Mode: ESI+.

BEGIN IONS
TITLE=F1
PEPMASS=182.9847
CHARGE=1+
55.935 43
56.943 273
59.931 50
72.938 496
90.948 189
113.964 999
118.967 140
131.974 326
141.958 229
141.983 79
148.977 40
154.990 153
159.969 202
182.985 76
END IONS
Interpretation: Likely inorganic or metal-containing ion. Retention 738 s.

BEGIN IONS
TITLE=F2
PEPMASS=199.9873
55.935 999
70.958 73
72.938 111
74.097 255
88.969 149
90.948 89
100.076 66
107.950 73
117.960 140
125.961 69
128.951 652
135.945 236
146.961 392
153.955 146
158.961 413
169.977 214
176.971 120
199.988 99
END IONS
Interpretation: Likely inorganic or metal-containing ion. Retention 737 s.

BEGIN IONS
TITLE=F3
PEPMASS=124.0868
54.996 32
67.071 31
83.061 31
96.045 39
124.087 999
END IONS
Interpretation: Ion formula probably C6H10N3+. Retention 729 s.

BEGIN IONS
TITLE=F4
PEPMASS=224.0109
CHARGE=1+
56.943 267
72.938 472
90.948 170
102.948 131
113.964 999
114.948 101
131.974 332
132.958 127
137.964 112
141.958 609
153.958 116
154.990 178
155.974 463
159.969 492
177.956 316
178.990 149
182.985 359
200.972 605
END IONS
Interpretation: Likely inorganic or metal-containing ion. Retention 751 s.

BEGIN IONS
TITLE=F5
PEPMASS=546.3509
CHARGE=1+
55.055 38 C4H7+
56.050 55 C3H6N+
57.034 124 C3H5O+
57.071 463 C4H9+
67.055 39 C5H7+
67.995 106
69.070 55 C5H9+
71.073 84
71.086 217 C5H11+
81.070 102 C6H9+
85.102 133 C6H13+
86.097 472 C5H12N+
95.086 110 C7H11+
97.101 50 C7H13+
109.101 77 C8H13+
146.981 521 C2H5NaO4P+
341.304 252 C21H41O3+
546.351 999 C26H54NNaO7P+ (precursor)
END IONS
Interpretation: C26H54NNaO7P+; most likely C26H54NO7P as [M+Na]+. No structure assigned. Retention 753 s.

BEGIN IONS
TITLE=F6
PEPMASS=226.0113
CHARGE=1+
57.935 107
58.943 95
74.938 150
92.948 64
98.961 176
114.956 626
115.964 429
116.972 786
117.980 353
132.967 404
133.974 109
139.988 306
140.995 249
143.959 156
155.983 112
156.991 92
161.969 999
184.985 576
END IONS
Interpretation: Likely inorganic or metal-containing ion. Retention 732 s.

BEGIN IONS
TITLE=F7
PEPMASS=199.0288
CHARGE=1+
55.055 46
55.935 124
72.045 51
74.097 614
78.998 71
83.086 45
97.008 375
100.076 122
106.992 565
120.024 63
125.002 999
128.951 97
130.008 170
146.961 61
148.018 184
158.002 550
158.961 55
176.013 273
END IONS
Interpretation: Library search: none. Formula: undetermined. Low-mass fragments fit 72.045 C3H6NO+. Retention 734 s.

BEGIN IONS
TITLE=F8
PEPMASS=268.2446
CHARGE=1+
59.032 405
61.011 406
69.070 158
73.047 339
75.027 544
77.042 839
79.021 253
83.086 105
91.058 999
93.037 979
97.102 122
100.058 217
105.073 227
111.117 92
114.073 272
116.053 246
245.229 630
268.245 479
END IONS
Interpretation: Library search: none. Formula: undetermined. Retention 731 s.

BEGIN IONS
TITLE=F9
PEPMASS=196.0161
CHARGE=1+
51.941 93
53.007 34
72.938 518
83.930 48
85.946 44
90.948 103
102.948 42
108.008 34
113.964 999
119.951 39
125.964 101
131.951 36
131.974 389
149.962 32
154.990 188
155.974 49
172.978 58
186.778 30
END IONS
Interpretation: Likely inorganic or metal-containing ion. Retention 748 s.

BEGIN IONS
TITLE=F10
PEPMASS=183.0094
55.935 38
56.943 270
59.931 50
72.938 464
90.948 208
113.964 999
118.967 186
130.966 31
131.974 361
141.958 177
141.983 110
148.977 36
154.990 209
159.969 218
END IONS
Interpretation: Likely inorganic or metal-containing ion. Retention 733 s.

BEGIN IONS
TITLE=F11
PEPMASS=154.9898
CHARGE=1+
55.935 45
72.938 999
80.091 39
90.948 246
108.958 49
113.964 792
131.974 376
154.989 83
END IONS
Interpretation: Likely inorganic or metal-containing ion. Retention 730 s.

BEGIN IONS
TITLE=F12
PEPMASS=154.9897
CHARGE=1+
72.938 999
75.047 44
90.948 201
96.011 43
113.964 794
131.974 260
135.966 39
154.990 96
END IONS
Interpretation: Likely inorganic or metal-containing ion. Retention 755 s.

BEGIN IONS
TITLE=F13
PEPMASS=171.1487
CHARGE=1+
55.055 228 C4H7+
72.045 999 C3H6NO+ (C6H13N lost)
78.997 71
79.054 44 C6H7+ (C3H12N2O lost)
83.086 172 C6H11+ (C3H8N2O lost)
84.045 134 C4H6NO+ (C5H13N lost)
89.071 882 C3H9N2O+ (C6H10 lost)
93.037 31
97.008 399
110.141 31
112.076 30
120.024 236
130.008 197
130.049 95
143.039 47
148.018 239
148.977 84
171.149 936 C9H19N2O+ (precursor)
END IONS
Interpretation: C9H19N2O+; most likely C9H18N2O as [M+H]+. No structure assigned. Retention 732 s.
Possible structures for C9H18N2O [M+H]+ (probability): 3-Cyclohexyl-1,1-dimethylurea, CN(C)C(=O)NC1CCCCC1 (0.43) | something else (0.57)

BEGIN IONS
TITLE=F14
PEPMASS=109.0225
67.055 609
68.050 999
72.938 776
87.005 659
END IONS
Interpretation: Likely inorganic or metal-containing ion. A better scan would help confirm this. Retention 759 s.

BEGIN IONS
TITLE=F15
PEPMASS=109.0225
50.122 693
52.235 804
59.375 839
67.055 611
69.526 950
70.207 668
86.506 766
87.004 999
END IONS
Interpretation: Likely inorganic or metal-containing ion. A better scan would help confirm this. Retention 740 s.

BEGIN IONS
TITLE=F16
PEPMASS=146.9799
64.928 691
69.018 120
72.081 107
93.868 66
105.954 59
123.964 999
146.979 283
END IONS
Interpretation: Likely inorganic or metal-containing ion. Retention 748 s.

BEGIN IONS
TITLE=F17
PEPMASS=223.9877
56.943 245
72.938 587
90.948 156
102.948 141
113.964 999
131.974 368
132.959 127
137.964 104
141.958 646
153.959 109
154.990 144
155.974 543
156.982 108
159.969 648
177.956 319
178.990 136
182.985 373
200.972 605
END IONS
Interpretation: Likely inorganic or metal-containing ion. Retention 739 s.

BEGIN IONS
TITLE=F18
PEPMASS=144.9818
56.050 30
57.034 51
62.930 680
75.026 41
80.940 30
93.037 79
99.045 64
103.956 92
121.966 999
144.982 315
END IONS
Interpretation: Likely inorganic or metal-containing ion. Retention 735 s.

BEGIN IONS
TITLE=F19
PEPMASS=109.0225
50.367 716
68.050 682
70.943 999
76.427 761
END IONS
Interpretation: Likely inorganic or metal-containing ion. A better scan would help confirm this. Retention 746 s.

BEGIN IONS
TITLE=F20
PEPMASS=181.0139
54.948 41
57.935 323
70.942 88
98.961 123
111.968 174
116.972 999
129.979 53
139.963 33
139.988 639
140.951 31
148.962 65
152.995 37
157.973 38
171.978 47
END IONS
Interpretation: Likely inorganic or metal-containing ion. Retention 730 s.

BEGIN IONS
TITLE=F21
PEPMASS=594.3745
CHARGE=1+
60.081 201 C3H10N+
71.073 82
86.097 653 C5H12N+
104.107 53 C5H14NO+
125.000 268 C2H6O4P+
184.073 999 C5H15NO4P+
594.375 438 C29H57NO9P+ (precursor)
END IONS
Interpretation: Probably PC 21:1;O, C29H57NO9P, as [M]+. Retention 729 s.

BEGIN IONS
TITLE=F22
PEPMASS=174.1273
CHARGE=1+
57.071 19 C4H9+
58.066 23 C3H8N+
70.102 19
102.055 28
118.065 101 C8H8N+ (C4H8 lost)
130.065 25 C9H8N+ (C3H8 lost)
131.072 28 C9H9N+•
132.081 195 C9H10N+ (C3H6 lost)
144.080 26
145.088 65 C10H11N+•
157.908 18
159.104 52 C11H13N+•
174.127 999 C12H16N+ (precursor)
END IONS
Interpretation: Likely 2,2,4-Trimethyl-1,2-dihydroquinoline, CC1=CC(C)(C)Nc2ccccc21 (C12H15N, [M+H]+). Retention 743 s.
Possible structures for C12H15N [M+H]+ (probability): 2,2,4-Trimethyl-1,2-dihydroquinoline, CC1=CC(C)(C)Nc2ccccc21 (0.84) | something else (0.16)

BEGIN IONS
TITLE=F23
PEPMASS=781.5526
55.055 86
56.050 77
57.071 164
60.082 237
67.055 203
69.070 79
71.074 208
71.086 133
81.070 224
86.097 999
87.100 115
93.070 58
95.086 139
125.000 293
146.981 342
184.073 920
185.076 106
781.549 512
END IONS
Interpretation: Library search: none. Formula: undetermined. Low-mass fragments fit 95.086 C7H11+, 93.070 C7H9+, 86.097 C5H12N+, 81.070 C6H9+, 71.086 C5H11+, 69.070 C5H9+, 67.055 C5H7+, 60.082 C3H10N+, 57.071 C4H9+, 56.050 C3H6N+, 55.055 C4H7+. Retention 738 s.

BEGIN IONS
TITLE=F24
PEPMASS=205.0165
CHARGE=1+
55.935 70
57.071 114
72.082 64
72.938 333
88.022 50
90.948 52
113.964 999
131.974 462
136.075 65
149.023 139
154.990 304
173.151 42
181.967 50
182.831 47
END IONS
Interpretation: Likely inorganic or metal-containing ion. Retention 741 s.

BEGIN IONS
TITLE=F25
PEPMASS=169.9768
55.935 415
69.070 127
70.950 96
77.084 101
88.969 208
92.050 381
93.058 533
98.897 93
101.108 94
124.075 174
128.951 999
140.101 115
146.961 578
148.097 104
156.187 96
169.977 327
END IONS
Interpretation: Likely inorganic or metal-containing ion. Retention 746 s.

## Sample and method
Source: Mus musculus domesticus
Mass spectrometer: Q Exactive
Material: serum
Title: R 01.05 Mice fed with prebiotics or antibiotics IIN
Keywords: Mice serum, antibiotics, prebiotics
Repository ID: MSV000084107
